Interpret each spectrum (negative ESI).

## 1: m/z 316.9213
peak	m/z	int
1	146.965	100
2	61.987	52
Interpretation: Likely salt cluster ion: N4O12Na3-. A better scan would help confirm this. tR 13.2 min. Energy setting: 30.

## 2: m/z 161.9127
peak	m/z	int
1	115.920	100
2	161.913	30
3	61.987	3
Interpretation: Likely inorganic or metal-containing ion. A better scan would help confirm this. tR 14.1 min. Energy setting: 30.

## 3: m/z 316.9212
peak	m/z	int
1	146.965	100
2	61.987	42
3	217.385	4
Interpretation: Likely salt cluster ion: N4O12Na3-. A better scan would help confirm this. tR 13.6 min. Energy setting: 30.

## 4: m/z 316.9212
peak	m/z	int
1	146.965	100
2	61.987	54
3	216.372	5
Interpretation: Likely salt cluster ion: N4O12Na3-. A better scan would help confirm this. tR 13.7 min. Energy setting: 30.

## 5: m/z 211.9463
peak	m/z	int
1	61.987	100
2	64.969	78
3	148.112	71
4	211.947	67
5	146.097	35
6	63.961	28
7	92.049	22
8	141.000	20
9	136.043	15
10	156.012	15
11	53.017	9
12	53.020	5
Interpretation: Unassigned. The spectrum may be mixed. tR 13.5 min. Energy setting: 30.

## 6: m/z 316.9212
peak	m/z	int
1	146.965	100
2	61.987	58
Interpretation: Likely salt cluster ion: N4O12Na3-. A better scan would help confirm this. tR 13.4 min. Energy setting: 30.

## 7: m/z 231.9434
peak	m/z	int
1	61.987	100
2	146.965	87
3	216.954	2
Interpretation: Likely salt cluster ion: N3O9Na2-. tR 13.6 min. Energy setting: 30.

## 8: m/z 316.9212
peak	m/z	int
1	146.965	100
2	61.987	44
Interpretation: Likely salt cluster ion: N4O12Na3-. A better scan would help confirm this. tR 13.5 min. Energy setting: 30.

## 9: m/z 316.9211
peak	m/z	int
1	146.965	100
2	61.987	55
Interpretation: Likely inorganic or metal-containing ion. tR 14.0 min. Energy setting: 30.

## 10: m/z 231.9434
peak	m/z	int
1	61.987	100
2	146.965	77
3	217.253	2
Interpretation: Likely inorganic or metal-containing ion. tR 13.4 min. Energy setting: 30.

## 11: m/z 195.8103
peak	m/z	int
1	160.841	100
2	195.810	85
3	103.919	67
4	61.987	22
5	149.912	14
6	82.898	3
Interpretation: Likely inorganic or metal-containing ion. A better scan would help confirm this. tR 14.0 min. Energy setting: 30.

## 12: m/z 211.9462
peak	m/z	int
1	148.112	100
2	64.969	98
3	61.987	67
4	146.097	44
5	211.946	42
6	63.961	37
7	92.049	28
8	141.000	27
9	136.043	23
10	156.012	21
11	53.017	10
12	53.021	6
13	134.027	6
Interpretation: No confident match or formula. The spectrum may be mixed. tR 13.9 min. Energy setting: 30.

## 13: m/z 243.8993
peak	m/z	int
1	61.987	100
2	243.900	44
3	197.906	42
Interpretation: Likely inorganic or metal-containing ion. A better scan would help confirm this. tR 13.6 min. Energy setting: 30.

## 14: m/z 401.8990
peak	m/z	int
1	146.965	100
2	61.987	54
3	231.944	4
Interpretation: Likely salt cluster ion: N5O15Na4-. tR 13.4 min. Energy setting: 30.

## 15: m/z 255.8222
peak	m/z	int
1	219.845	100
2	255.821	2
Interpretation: Likely inorganic or metal-containing ion. tR 13.7 min. Energy setting: 30.

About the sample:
Source: Arabidopsis thaliana
Acquired on: Thermo Q Exactive HF hybrid Orbitrap
Preparation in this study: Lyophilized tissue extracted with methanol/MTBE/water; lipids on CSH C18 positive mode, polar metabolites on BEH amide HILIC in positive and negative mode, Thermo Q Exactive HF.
Material: plant tissue
Method: HILIC amide, negative mode
Title: Arabidopsis Nit1 knockout metabolomics
Accession: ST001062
